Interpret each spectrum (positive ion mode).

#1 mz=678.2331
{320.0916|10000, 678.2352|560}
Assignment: Formula candidates: C39H36NO10+, score 0.53. If right, neutral C39H35NO10, [M+H]+. CE 27.5.

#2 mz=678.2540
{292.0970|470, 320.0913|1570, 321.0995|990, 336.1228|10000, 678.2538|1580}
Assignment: Formula candidates: C36H40NO12+, score 0.52. If C36H40NO12+: assigned ions: 336.1228 C20H18NO4+, 320.0913 C19H14NO4+, 292.0970 C18H14NO3+. CE 27.5.

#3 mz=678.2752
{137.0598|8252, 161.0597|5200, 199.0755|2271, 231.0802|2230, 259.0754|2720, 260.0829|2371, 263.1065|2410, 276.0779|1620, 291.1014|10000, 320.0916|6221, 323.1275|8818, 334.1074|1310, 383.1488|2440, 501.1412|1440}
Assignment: Best ion formula, uncertain: C33H44NO14+. CE 27.5.
Annotated peaks: 137.0598 = C8H9O2+; 161.0597 = C10H9O2+; 199.0755 = C13H11O2+; 231.0802 = C17H11O+; 259.0754 = C18H11O2+; 260.0829 = C18H12O2+•; 263.1065 = C18H15O2+; 276.0779 = C18H12O3+•; 291.1014 = C19H15O3+; 320.0916 = C19H14NO4+; 323.1275 = C20H19O4+; 334.1074 = C20H16NO4+; 383.1488 = C22H23O6+; 501.1412 = C25H25O11+ (loss of C8H19NO3)

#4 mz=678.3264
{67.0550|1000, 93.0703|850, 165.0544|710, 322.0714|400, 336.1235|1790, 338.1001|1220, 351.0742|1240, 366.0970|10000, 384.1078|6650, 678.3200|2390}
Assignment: Small ions: 93.0703 C7H9+. Formula candidates: C38H48NO10+, score 0.37. CE 27.5.

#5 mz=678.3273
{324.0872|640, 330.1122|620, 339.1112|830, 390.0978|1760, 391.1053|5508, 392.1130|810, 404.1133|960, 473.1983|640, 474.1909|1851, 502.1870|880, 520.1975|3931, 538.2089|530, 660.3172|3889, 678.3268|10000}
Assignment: Mass differences fit H2O to 660.3172. Formula candidates: C38H48NO10+, score 0.83. If right, neutral C38H47NO10, [M+H]+. If C38H48NO10+: assigned ions: 660.3172 C38H46NO9+, 538.2089 C29H32NO9+, 520.1975 C29H30NO8+, 502.1870 C29H28NO7+, 474.1909 C28H28NO6+, 404.1133 C23H18NO6+, 392.1130 C22H18NO6+, 390.0978 C22H16NO6+, 330.1122 C21H16NO3+, 324.0872 C18H14NO5+. CE 27.5.

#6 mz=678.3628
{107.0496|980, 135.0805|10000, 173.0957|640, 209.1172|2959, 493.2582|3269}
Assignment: Tentatively CC(C)(c1ccc(OCC(O)CO)cc1)c1ccc(OCC(O)COc2ccc(C(C)(C)c3ccc(OCC(O)CO)cc3)cc2)cc1 (C39H48O9, [M+NH4]+). Likely class: Benzene and substituted derivatives. CE 27.5.
Annotated peaks: 107.0496 = C7H7O+; 135.0805 = C9H11O+; 173.0957 = C12H13O+; 209.1172 = C12H17O3+; 493.2582 = C30H37O6+ (loss of C9H15NO3)
Chance of each structure for C39H48O9 [M+NH4]+: CC(C)(c1ccc(OCC(O)CO)cc1)c1ccc(OCC(O)COc2ccc(C(C)(C)c3ccc(OCC(O)CO)cc3)cc2)cc1 (0.56); COC(O)COc1ccc(C(C)(C)c2ccc(OCC(O)COc3ccc(C(C)(C)c4ccc(OCC(O)OC)cc4)cc3)cc2)cc1 (0.09); not listed (0.35)

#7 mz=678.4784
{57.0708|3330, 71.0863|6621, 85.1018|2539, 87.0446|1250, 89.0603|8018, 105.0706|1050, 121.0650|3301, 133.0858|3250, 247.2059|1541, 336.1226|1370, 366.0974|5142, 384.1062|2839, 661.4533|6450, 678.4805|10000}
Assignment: Tentatively CCCCCCCCCc1ccc(OCCOCCOCCOCCOCCOCCOCCOCCOCCOCCO)cc1 (C35H64O11, [M+NH4]+). CE 27.5.
Annotated peaks: 57.0708 = C4H9+; 71.0863 = C5H11+; 85.1018 = C6H13+; 87.0446 = C4H7O2+; 89.0603 = C4H9O2+; 105.0706 = C8H9+; 121.0650 = C8H9O+; 133.0858 = C6H13O3+; 247.2059 = C17H27O+; 661.4533 = C35H65O11+ (loss of NH3); 678.4805 = precursor
Chance of each structure for C35H64O11 [M+NH4]+: CCCCCCCCCc1ccc(OCCOCCOCCOCCOCCOCCOCCOCCOCCOCCO)cc1 (0.63); CCCCCCCCCc1ccccc1OCCOCCOCCOCCOCCOCCOCCOCCOCCOCCO (0.09); not listed (0.28)

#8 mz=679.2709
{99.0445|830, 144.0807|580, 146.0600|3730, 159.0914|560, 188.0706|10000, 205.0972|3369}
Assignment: Small ions: 159.0914 C10H11N2+, 144.0807 C10H10N+, 99.0445 C5H7O2+. Formula candidates: C32H43N2O14+, score 0.43. CE 27.5.

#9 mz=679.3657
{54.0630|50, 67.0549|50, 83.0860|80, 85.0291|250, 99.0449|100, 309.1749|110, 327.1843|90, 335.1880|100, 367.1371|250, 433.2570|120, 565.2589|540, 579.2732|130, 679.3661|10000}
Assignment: Small ions: 85.0291 C4H5O2+, 83.0860 C6H11+, 67.0549 C5H7+. CE 27.5.

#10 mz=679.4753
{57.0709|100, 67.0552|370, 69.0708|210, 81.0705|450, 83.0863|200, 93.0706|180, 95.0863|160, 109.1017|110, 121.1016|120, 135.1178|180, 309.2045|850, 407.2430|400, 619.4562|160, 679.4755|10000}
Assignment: Mass differences fit C2H4O2 to 619.4562. Small ions: 121.1016 C9H13+, 109.1017 C8H13+, 93.0706 C7H9+, 81.0705 C6H9+. CE 27.5.

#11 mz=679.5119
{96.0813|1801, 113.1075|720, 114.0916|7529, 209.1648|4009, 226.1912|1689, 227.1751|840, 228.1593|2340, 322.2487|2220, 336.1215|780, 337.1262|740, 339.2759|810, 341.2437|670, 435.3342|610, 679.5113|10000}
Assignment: Likely O=C1CCCCCNC(=O)CCCCCNC(=O)CCCCCNC(=O)CCCCCNC(=O)CCCCCNC(=O)CCCCCN1 (C36H66N6O6, [M+H]+). Likely class: Lactams. CE 27.5.
Annotated peaks: 96.0813 = C6H10N+; 113.1075 = C6H13N2+; 114.0916 = C6H12NO+; 209.1648 = C12H21N2O+; 226.1912 = C12H24N3O+; 227.1751 = C12H23N2O2+; 228.1593 = C12H22NO3+; 322.2487 = C18H32N3O2+; 337.1262 = C13H17N6O5+; 339.2759 = C18H35N4O2+; 435.3342 = C24H43N4O3+; 679.5113 = precursor
Chance of each structure for C36H66N6O6 [M+H]+: O=C1CCCCCNC(=O)CCCCCNC(=O)CCCCCNC(=O)CCCCCNC(=O)CCCCCNC(=O)CCCCCN1 (0.72); not listed (0.28)

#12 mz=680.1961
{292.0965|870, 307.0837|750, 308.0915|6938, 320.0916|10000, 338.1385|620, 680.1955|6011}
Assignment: Formula candidates: C34H34NO14+, score 0.29. CE 27.5.

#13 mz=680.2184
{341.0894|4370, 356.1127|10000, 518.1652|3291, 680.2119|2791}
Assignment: Best ion formula, uncertain: C31H38NO16+. CE 27.5.
Annotated peaks: 341.0894 = C18H15NO6+•; 356.1127 = C19H18NO6+; 518.1652 = C25H28NO11+ (loss of C6H10O5); 680.2119 = precursor

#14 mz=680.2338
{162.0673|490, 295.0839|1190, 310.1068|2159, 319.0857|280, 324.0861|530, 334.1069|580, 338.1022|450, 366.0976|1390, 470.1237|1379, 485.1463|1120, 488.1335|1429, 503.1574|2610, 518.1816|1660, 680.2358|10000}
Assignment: Ion C35H38NO13+, likely [M+H]+ of C35H37NO13; structure open. CE 27.5.
Annotated peaks: 162.0673 = C10H10O2+•; 295.0839 = C17H13NO4+•; 310.1068 = C18H16NO4+; 324.0861 = C18H14NO5+; 334.1069 = C20H16NO4+; 338.1022 = C19H16NO5+; 366.0976 = C20H16NO6+; 470.1237 = C27H20NO7+; 485.1463 = C25H25O10+ (loss of C10H13NO3); 488.1335 = C27H22NO8+ (loss of C8H16O5); 503.1574 = C28H25NO8+•; 518.1816 = C29H28NO8+ (loss of C6H10O5); 680.2358 = precursor

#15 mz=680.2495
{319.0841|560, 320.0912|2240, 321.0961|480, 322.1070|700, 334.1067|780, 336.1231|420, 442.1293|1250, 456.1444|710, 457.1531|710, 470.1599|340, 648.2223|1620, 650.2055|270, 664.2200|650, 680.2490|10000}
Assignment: Mass differences fit CH4O to 648.2223. CE 27.5.

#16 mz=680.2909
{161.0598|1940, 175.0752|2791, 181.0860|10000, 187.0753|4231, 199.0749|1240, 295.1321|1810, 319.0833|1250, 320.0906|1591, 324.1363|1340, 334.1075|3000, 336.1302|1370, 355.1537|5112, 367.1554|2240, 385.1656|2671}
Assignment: Best ion formula, uncertain: C33H46NO14+. CE 27.5.
Annotated peaks: 161.0598 = C10H9O2+; 175.0752 = C11H11O2+; 181.0860 = C10H13O3+; 187.0753 = C12H11O2+; 199.0749 = C13H11O2+; 295.1321 = C19H19O3+; 319.0833 = C19H13NO4+•; 320.0906 = C19H14NO4+; 324.1363 = C20H20O4+•; 334.1075 = C20H16NO4+; 336.1302 = C13H22NO9+; 355.1537 = C21H23O5+; 367.1554 = C22H23O5+; 385.1656 = C22H25O6+

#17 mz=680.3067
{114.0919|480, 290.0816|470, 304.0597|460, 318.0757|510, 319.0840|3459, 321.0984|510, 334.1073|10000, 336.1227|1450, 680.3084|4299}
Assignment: Formula candidates: C37H46NO11+, score 0.52. If C37H46NO11+: fragment formulas: 336.1227 C20H18NO4+, 334.1073 C20H16NO4+, 321.0984 C16H17O7+, 318.0757 C19H12NO4+, 304.0597 C18H10NO4+, 290.0816 C18H12NO3+, 114.0919 C6H12NO+. CE 27.5.

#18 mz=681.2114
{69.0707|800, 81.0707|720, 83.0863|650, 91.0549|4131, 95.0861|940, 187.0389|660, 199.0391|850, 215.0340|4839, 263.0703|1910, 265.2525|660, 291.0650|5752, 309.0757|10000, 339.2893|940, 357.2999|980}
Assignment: Ion C42H33O9+, likely [M+H]+ of C42H32O9; structure open. CE 27.5.
Annotated peaks: 69.0707 = C5H9+; 81.0707 = C6H9+; 83.0863 = C6H11+; 91.0549 = C7H7+; 95.0861 = C7H11+; 187.0389 = C11H7O3+; 199.0391 = C12H7O3+; 215.0340 = C12H7O4+; 263.0703 = C17H11O3+; 291.0650 = C18H11O4+; 309.0757 = C18H13O5+

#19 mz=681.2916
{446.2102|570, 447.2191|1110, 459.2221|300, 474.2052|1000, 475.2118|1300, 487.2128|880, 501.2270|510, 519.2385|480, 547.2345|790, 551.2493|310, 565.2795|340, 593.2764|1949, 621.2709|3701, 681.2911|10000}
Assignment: Best ion formula, uncertain: C38H41N4O8+. CE 27.5.
Annotated peaks: 447.2191 = C29H27N4O+; 551.2493 = C29H35N4O7+ (loss of C9H6O); 593.2764 = C35H37N4O5+ (loss of C3H4O3); 621.2709 = C36H37N4O6+ (loss of C2H4O2); 681.2911 = precursor

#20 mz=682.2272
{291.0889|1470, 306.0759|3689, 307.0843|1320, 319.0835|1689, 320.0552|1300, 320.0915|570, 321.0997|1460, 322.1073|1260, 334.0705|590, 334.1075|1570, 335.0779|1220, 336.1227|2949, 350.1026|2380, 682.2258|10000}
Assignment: Formula candidates: C38H36NO11+, score 0.33. CE 27.5.

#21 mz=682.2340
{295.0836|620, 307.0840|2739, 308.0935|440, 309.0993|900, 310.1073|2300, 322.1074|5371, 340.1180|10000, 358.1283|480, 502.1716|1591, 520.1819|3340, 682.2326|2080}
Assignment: Ion C31H40NO16+, likely [M+H]+ of C31H39NO16; structure open. CE 27.5.
Annotated peaks: 307.0840 = C18H13NO4+•; 310.1073 = C18H16NO4+; 322.1074 = C19H16NO4+; 340.1180 = C19H18NO5+; 358.1283 = C19H20NO6+; 502.1716 = C25H28NO10+ (loss of C6H12O6); 520.1819 = C25H30NO11+ (loss of C6H10O5); 682.2326 = precursor

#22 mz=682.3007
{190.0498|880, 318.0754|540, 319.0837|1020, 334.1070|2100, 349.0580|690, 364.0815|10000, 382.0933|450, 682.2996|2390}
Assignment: Formula candidates: C40H44NO9+, score 0.47. CE 27.5.

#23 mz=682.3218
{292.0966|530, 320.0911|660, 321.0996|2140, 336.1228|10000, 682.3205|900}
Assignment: Formula candidates: C37H48NO11+, score 0.52. If C37H48NO11+: peaks explained: 336.1228 C20H18NO4+, 320.0911 C19H14NO4+, 292.0966 C18H14NO3+. CE 27.5.

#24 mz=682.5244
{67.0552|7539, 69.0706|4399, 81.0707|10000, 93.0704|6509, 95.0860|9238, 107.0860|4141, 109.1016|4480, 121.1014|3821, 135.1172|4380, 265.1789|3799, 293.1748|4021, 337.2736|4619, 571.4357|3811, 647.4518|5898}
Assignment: Best ion formula, uncertain: C39H72NO8+. CE 27.5.
Annotated peaks: 67.0552 = C5H7+; 69.0706 = C5H9+; 81.0707 = C6H9+; 93.0704 = C7H9+; 95.0860 = C7H11+; 107.0860 = C8H11+; 109.1016 = C8H13+; 121.1014 = C9H13+; 135.1172 = C10H15+; 265.1789 = C16H25O3+; 293.1748 = C17H25O4+; 337.2736 = C21H37O3+; 571.4357 = C36H59O5+ (loss of C3H13NO3)

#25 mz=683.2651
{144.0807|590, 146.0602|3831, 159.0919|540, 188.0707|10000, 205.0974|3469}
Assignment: Formula candidates: C31H43N2O15+, score 0.55. If C31H43N2O15+: fragments: 205.0974 C11H13N2O2+, 188.0707 C11H10NO2+, 159.0919 C10H11N2+, 146.0602 C9H8NO+, 144.0807 C10H10N+. CE 27.5.

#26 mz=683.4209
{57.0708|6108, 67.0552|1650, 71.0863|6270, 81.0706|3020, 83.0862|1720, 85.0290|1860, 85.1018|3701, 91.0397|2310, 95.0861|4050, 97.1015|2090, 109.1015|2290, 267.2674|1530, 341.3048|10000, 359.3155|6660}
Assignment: Best ion formula, uncertain: C33H63O14+. CE 27.5.
Annotated peaks: 57.0708 = C4H9+; 67.0552 = C5H7+; 71.0863 = C5H11+; 81.0706 = C6H9+; 83.0862 = C6H11+; 85.0290 = C4H5O2+; 85.1018 = C6H13+; 91.0397 = C3H7O3+; 95.0861 = C7H11+; 97.1015 = C7H13+; 109.1015 = C8H13+; 267.2674 = C18H35O+; 341.3048 = C21H41O3+; 359.3155 = C21H43O4+

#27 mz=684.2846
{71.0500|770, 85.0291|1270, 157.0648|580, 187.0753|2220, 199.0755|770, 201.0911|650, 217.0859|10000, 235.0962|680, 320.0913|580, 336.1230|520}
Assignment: Small ions: 85.0291 C4H5O2+. Formula candidates: C32H46NO15+, score 0.24. CE 27.5.

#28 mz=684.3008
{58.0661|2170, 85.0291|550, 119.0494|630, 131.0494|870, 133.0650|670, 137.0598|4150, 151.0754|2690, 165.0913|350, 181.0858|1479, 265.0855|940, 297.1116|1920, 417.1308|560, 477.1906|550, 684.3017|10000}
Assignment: Small ions: 85.0291 C4H5O2+. CE 27.5.

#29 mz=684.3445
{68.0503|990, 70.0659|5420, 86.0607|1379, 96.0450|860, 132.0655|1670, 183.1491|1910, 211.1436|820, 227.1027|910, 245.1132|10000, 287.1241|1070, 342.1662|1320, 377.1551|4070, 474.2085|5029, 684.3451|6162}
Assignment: Small ions: 132.0655 C5H10NO3+, 96.0450 C5H6NO+, 86.0607 C4H8NO+. CE 27.5.

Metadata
Species named by the depositors: Coptis chinensis
Mass spectrometer: Q Exactive
Project: Reference metabolome of Coptis chinensis, several tissues, redundant spectra removed
